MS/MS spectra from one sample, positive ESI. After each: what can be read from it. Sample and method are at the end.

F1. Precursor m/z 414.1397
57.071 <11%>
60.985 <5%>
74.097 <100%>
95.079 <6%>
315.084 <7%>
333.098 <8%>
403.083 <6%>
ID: By mass alone: 74.097 C4H12N+. Candidate ion formulas, none certain: C18H24NO10+ (50% of fragment height). It comes off at 112 s.

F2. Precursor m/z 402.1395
57.071 <13%> [C4H9+]
74.097 <100%> [C4H12N+]
99.045 <4%> [C5H7O2+]
185.925 <5%>
213.090 <8%>
218.897 <8%>
218.922 <18%>
220.079 <5%>
275.091 <10%>
289.072 <5%> [C15H13O6+ (loss of C2H11NO4)]
303.089 <7%>
303.345 <6%>
321.097 <15%> [C16H17O7+ (loss of CH7NO3)]
339.106 <7%>
349.091 <8%>
367.102 <5%>
ID: Best ion formula, uncertain: C17H24NO10+. This ion alone may not settle the call. It comes off at 118 s.

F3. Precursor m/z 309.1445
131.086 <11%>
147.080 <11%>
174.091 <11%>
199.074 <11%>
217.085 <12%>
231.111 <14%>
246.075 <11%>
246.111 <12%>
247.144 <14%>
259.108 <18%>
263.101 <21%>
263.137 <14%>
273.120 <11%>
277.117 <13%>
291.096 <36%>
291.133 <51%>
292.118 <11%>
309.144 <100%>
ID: Best ion formula, uncertain: C15H21N2O5+. It comes off at 111 s.

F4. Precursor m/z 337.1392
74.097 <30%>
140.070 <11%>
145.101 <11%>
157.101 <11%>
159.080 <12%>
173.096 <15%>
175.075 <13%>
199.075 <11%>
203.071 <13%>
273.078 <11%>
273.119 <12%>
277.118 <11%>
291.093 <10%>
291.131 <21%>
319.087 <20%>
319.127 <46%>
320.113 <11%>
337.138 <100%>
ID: Losses from the precursor: NH3 to 320.113. By mass alone: 157.101 C12H13+, 145.101 C11H13+, 74.097 C4H12N+. It comes off at 121 s.

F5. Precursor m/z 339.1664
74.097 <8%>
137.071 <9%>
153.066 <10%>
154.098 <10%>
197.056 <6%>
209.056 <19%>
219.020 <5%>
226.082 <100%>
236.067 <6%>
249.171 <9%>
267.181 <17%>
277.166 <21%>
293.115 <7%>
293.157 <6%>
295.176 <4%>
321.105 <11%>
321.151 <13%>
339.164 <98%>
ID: Candidate ion formulas, none certain: C15H23N4O5+ (66% of fragment height). If right, neutral C15H22N4O5, [M+H]+. Assuming C15H23N4O5+: assigned ions: 277.166 C14H21N4O2+, 267.181 C13H23N4O2+, 249.171 C13H21N4O+, 236.067 C10H10N3O4+, 226.082 C9H12N3O4+, 209.056 C9H9N2O4+, 197.056 C8H9N2O4+, 154.098 C7H12N3O+, 153.066 C7H9N2O2+, 137.071 C7H9N2O+, 74.097 C4H12N+. It comes off at 110 s.

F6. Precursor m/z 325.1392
74.097 <35%> [C4H12N+]
119.086 <17%> [C9H11+]
124.076 <15%> [C7H10NO+]
163.075 <13%> [C10H11O2+ (loss of C5H10N2O4)]
173.096 <16%> [C12H13O+ (loss of C3H8N2O5)]
175.075 <14%> [C11H11O2+ (loss of C4H10N2O4)]
189.090 <14%>
191.070 <19%> [C11H11O3+ (loss of C4H10N2O3)]
215.106 <13%> [C14H15O2+ (loss of CH6N2O4)]
261.122 <22%>
262.106 <18%>
279.098 <14%> [C13H15N2O5+ (loss of C2H6O)]
279.133 <27%>
289.116 <16%>
307.088 <19%>
307.128 <65%>
308.113 <20%>
325.140 <100%> [C15H21N2O6+ precursor]
ID: Composition C15H21N2O6+; not identified further. It comes off at 122 s.

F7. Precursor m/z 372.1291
57.071 <12%> [C4H9+]
74.097 <100%> [C4H12N+]
81.070 <4%>
147.080 <4%> [C10H11O+]
152.071 <4%> [C8H10NO2+]
248.093 <6%>
291.083 <5%>
308.113 <5%> [C15H18NO6+ (loss of CH2O2 + H2O)]
337.091 <7%>
354.118 <8%>
365.057 <4%>
ID: Likely formula C16H21NO9 ([M+H]+, ion C16H22NO9+). A better scan would help confirm this. It comes off at 113 s.

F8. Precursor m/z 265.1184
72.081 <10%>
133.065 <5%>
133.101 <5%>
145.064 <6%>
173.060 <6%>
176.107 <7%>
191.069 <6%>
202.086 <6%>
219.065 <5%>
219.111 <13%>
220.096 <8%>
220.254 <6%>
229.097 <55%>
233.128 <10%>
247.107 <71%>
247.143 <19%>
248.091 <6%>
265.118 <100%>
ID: Composition C13H17N2O4+; not identified further. A better scan would help confirm this. It comes off at 117 s.

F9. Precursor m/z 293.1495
145.101 <4%> [C11H13+ (loss of C4H8N2O4)]
147.081 <3%> [C10H11O+ (loss of C5H10N2O3)]
159.080 <4%>
173.096 <3%> [C12H13O+ (loss of C3H8N2O3)]
175.076 <3%> [C11H11O2+ (loss of C4H10N2O2)]
201.091 <4%> [C13H13O2+ (loss of C2H8N2O2)]
204.102 <4%> [C12H14NO2+ (loss of C3H7NO2)]
229.085 <4%>
230.080 <4%>
231.113 <4%> [C13H15N2O2+ (loss of C2H6O2)]
231.149 <12%> [C14H19N2O+ (loss of CH2O3)]
247.106 <5%>
247.143 <6%>
249.160 <5%> [C14H21N2O2+ (loss of CO2)]
261.123 <7%> [C14H17N2O3+ (loss of CH4O)]
275.102 <10%>
275.139 <21%> [C15H19N2O3+ (loss of H2O)]
293.150 <100%> [C15H21N2O4+ precursor]
ID: Best ion formula, uncertain: C15H21N2O4+. It comes off at 118 s.

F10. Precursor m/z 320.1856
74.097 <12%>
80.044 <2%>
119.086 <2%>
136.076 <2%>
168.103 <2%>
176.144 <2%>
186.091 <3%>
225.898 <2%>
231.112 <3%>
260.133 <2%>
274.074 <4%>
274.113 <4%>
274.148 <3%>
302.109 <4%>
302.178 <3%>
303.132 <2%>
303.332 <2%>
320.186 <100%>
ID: Best ion formula, uncertain: C18H26NO4+. It comes off at 112 s.

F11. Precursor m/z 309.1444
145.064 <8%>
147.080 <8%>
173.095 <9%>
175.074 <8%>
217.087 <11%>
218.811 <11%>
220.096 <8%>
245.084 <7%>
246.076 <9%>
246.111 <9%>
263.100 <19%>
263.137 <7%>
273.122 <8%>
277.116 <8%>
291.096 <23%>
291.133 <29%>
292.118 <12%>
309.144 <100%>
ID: Composition C15H21N2O5+; not identified further. A better scan would help confirm this. It comes off at 119 s.

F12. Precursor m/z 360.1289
57.071 <9%> [C4H9+]
74.097 <100%>
107.101 <6%>
110.140 <6%>
218.870 <19%>
218.896 <12%>
261.076 <8%> [C14H13O5+ (loss of CH9NO4)]
279.087 <9%> [C14H15O6+ (loss of CH7NO3)]
280.161 <5%>
289.072 <6%>
303.335 <6%>
325.090 <8%>
ID: Best ion formula, uncertain: C15H22NO9+. It comes off at 118 s.

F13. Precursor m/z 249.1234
117.070 <5%> [C9H9+ (loss of C4H8N2O3)]
119.086 <8%> [C9H11+ (loss of C4H6N2O3)]
131.085 <7%> [C10H11+ (loss of C3H6N2O3)]
133.065 <8%> [C9H9O+ (loss of C4H8N2O2)]
147.081 <9%> [C10H11O+ (loss of C3H6N2O2)]
149.059 <6%> [C9H9O2+ (loss of C4H8N2O)]
157.065 <6%> [C11H9O+ (loss of C2H8N2O2)]
159.080 <7%>
161.060 <7%> [C10H9O2+ (loss of C3H8N2O)]
161.096 <8%> [C11H13O+ (loss of C2H4N2O2)]
175.074 <8%>
203.067 <7%>
203.117 <11%>
204.102 <7%> [C12H14NO2+ (loss of CH3NO)]
205.134 <6%> [C12H17N2O+ (loss of CO2)]
216.089 <12%> [C12H12N2O2+•]
231.113 <100%> [C13H15N2O2+ (loss of H2O)]
249.124 <96%> [C13H17N2O3+ precursor]
ID: Composition C13H17N2O3+; not identified further. A better scan would help confirm this. It comes off at 117 s.

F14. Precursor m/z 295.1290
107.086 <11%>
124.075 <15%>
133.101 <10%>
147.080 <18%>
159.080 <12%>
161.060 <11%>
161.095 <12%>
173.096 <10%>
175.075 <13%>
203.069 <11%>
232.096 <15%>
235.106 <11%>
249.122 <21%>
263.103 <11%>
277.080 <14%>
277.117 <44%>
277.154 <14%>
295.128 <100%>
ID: Likely formula C14H18N2O5 ([M+H]+, ion C14H19N2O5+). It comes off at 117 s.

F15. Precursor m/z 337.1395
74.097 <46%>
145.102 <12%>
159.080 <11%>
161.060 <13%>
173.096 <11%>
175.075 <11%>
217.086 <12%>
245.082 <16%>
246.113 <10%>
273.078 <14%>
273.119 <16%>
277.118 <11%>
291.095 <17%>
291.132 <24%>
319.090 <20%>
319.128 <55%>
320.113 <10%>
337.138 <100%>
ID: Losses from the precursor: NH3 to 320.113, C2H4O2 to 277.118. By mass alone: 173.096 C12H13O+, 145.102 C11H13+, 74.097 C4H12N+. It comes off at 115 s.

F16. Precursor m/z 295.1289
119.086 <10%> [C9H11+ (loss of C5H8N2O5)]
147.081 <9%> [C10H11O+ (loss of C4H8N2O4)]
161.060 <10%> [C10H9O2+ (loss of C4H10N2O3)]
189.091 <9%> [C12H13O2+ (loss of C2H6N2O3)]
203.071 <11%> [C12H11O3+ (loss of C2H8N2O2)]
206.118 <9%> [C12H16NO2+ (loss of C2H3NO3)]
219.177 <10%>
231.112 <12%> [C13H15N2O2+ (loss of CH2O2 + H2O)]
232.097 <10%> [C13H14NO3+ (loss of CH5NO2)]
234.112 <10%> [C13H16NO3+ (loss of CH3NO2)]
235.109 <9%> [C12H15N2O3+ (loss of C2H4O2)]
249.124 <19%> [C13H17N2O3+ (loss of CH2O2)]
250.108 <9%> [C13H16NO4+ (loss of CH3NO)]
259.104 <10%>
263.103 <10%> [C13H15N2O4+ (loss of CH4O)]
277.082 <9%>
277.118 <48%>
295.129 <100%> [C14H19N2O5+ precursor]
ID: Composition C14H19N2O5+; not identified further. It comes off at 111 s.

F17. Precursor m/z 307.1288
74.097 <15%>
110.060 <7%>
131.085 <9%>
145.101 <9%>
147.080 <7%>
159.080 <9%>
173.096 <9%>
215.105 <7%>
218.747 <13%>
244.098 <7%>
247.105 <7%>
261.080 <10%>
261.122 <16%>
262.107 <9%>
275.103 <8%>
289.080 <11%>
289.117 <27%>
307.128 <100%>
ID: Best ion formula, uncertain: C15H19N2O5+. It comes off at 113 s.

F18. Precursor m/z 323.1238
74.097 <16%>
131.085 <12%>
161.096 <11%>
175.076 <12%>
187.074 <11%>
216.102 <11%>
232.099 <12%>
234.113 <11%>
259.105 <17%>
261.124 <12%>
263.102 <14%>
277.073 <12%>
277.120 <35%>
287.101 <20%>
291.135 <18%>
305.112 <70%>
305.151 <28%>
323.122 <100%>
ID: Losses from the precursor: CH2O2 to 277.120. By mass alone: 131.085 C10H11+, 74.097 C4H12N+. It comes off at 111 s.

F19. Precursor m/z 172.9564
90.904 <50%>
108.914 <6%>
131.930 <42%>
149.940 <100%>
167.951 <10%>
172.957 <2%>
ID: Likely inorganic or metal-containing ion. It comes off at 115 s.

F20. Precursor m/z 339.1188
74.097 <69%> [C4H12N+]
124.076 <25%> [C7H10NO+]
145.102 <25%> [C11H13+ (loss of C4H6N2O7)]
159.081 <29%> [C11H11O+ (loss of C4H8N2O6)]
173.096 <27%> [C12H13O+ (loss of C3H6N2O6)]
175.076 <35%> [C11H11O2+ (loss of C4H8N2O5)]
187.075 <27%>
201.091 <32%> [C13H13O2+ (loss of C2H6N2O5)]
226.083 <48%>
229.085 <27%>
232.097 <31%> [C13H14NO3+ (loss of C2H5NO4)]
247.102 <38%>
275.097 <45%>
293.110 <57%>
303.097 <44%>
307.128 <49%>
321.106 <100%>
321.146 <56%>
ID: Likely formula C15H18N2O7 ([M+H]+, ion C15H19N2O7+). A better scan would help confirm this. It comes off at 114 s.
Possible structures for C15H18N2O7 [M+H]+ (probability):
0.10 COc1cc(N2C(=O)NC(CCC(=O)O)C2=O)cc(OC)c1OC
0.90 something else

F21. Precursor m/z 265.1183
105.071 <7%> [C8H9+ (loss of C5H8N2O4)]
110.061 <7%> [C6H8NO+ (loss of C7H9NO3)]
131.085 <7%> [C10H11+ (loss of C3H6N2O4)]
159.080 <7%> [C11H11O+ (loss of C2H6N2O3)]
176.107 <8%> [C11H14NO+ (loss of C2H3NO3)]
203.118 <8%> [C12H15N2O+ (loss of CH2O3)]
205.050 <12%> [C11H9O4+ (loss of C2H8N2)]
219.112 <12%>
220.097 <11%> [C12H14NO3+ (loss of CH3NO)]
220.987 <8%>
221.129 <9%> [C12H17N2O2+ (loss of CO2)]
229.098 <6%> [C13H13N2O2+ (loss of 2 H2O)]
233.128 <26%>
247.061 <10%>
247.110 <30%>
247.143 <24%>
248.092 <9%> [C13H14NO4+ (loss of NH3)]
265.119 <100%> [C13H17N2O4+ precursor]
ID: Composition C13H17N2O4+; not identified further. It comes off at 111 s.

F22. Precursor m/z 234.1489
60.082 <2%> [C3H10N+ (loss of C11H10O2)]
73.029 <3%> [C3H5O2+ (loss of C11H15N)]
86.061 <1%> [C4H8NO+ (loss of C10H12O)]
97.065 <1%> [C6H9O+ (loss of C8H11NO)]
110.061 <3%> [C6H8NO+ (loss of C8H12O)]
113.964 <1%>
142.086 <3%> [C7H12NO2+ (loss of C7H8)]
146.060 <2%> [C9H8NO+ (loss of C5H12O)]
152.072 <2%> [C8H10NO2+ (loss of C6H10)]
157.064 <1%> [C11H9O+ (loss of C3H11NO)]
174.129 <2%> [C12H16N+ (loss of C2H4O2)]
188.073 <2%>
188.107 <6%> [C12H14NO+ (loss of C2H6O)]
204.104 <1%>
216.100 <6%>
216.139 <2%> [C14H18NO+ (loss of H2O)]
234.149 <100%> [C14H20NO2+ precursor]
ID: Composition C14H20NO2+; not identified further. It comes off at 110 s.

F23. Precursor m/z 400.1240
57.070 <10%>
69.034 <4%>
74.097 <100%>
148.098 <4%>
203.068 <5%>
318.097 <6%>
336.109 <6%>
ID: By mass alone: 74.097 C4H12N+, 57.070 C4H9+. Candidate ion formulas, none certain: C14H24N3NaO7P+ (100% of fragment height). It comes off at 112 s.

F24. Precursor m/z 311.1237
74.097 <61%> [C4H12N+]
124.076 <26%> [C7H10NO+ (loss of C7H9NO5)]
147.081 <19%> [C10H11O+ (loss of C4H8N2O5)]
163.075 <21%> [C10H11O2+ (loss of C4H8N2O4)]
175.076 <24%> [C11H11O2+ (loss of C3H8N2O4)]
201.091 <20%> [C13H13O2+ (loss of CH6N2O4)]
204.103 <21%> [C12H14NO2+ (loss of C2H5NO4)]
220.097 <26%> [C12H14NO3+ (loss of C2H5NO3)]
247.105 <37%>
248.092 <32%> [C13H14NO4+ (loss of CH5NO2)]
265.117 <38%>
266.102 <32%> [C13H16NO5+ (loss of CH3NO)]
275.101 <26%>
279.098 <24%> [C13H15N2O5+ (loss of CH4O)]
293.113 <87%>
293.150 <30%>
294.098 <25%> [C14H16NO6+ (loss of NH3)]
311.123 <100%> [C14H19N2O6+ precursor]
ID: Likely formula C14H18N2O6 ([M+H]+, ion C14H19N2O6+). It comes off at 117 s.
Possible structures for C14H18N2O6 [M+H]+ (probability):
0.33 NC(=O)CCC(NC(Cc1ccc(O)cc1)C(=O)O)C(=O)O
0.05 Glutamyltyrosine, NC(CCC(=O)NC(Cc1ccc(O)cc1)C(=O)O)C(=O)O
0.04 NC(Cc1ccc(O)cc1C(=O)C(N)CCC(=O)O)C(=O)O
0.58 something else

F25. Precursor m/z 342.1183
74.097 <100%> [C4H12N+]
163.074 <8%>
173.095 <7%>
174.091 <7%> [C11H12NO+ (loss of C4H8O7)]
189.091 <7%> [C12H13O2+ (loss of C3H7NO6)]
232.097 <7%> [C13H14NO3+ (loss of C2H6O5)]
234.077 <7%> [C12H12NO4+ (loss of C3H8O4)]
234.111 <7%>
236.090 <7%>
254.101 <7%>
260.096 <8%>
278.068 <9%>
278.103 <16%> [C14H16NO5+ (loss of CH2O2 + H2O)]
282.097 <9%> [C13H16NO6+ (loss of C2H4O2)]
296.112 <8%>
306.096 <18%>
324.107 <21%>
342.113 <11%>
ID: Likely formula C15H19NO8 ([M+H]+, ion C15H20NO8+). It comes off at 119 s.

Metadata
Source given for the study: environmental samples
MS platform: Q Exactive
Study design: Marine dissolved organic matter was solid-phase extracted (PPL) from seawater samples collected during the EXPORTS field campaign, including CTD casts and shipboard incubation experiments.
Method: LC-MS/MS positive mode, Q Exactive
Setting: CTD cast seawater
Material: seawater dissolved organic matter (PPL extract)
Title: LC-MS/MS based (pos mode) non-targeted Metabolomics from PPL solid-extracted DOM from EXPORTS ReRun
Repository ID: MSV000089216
